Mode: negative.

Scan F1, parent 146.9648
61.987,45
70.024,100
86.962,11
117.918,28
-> Reads as inorganic or metal-containing ion. This scan alone may not settle the call. (p = 0.78) The spectrum may be mixed. Eluted at 2113 s. CE 21.5.

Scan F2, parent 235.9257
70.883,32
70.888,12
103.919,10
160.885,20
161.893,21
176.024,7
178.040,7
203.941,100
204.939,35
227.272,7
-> Reads as inorganic or metal-containing ion. (p = 0.80) The spectrum may be mixed. Eluted at 2113 s. CE 21.5.

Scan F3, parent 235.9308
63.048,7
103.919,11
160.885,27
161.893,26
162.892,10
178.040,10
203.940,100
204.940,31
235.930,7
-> Reads as inorganic or metal-containing ion. (p = 0.80) The spectrum may be mixed. Eluted at 2113 s. CE 21.5.

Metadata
Organism or sample type: Solanum lycopersicum
Instrument: Thermo Q Exactive Plus Orbitrap
Preparation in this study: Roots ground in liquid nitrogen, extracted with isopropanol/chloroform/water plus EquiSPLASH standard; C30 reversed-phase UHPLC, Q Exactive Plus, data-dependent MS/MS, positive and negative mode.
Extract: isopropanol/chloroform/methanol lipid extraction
Material: roots
Method: C30 reversed phase, negative mode
Treatment: control (no waterlogging)
Strain: Moneymaker
Title: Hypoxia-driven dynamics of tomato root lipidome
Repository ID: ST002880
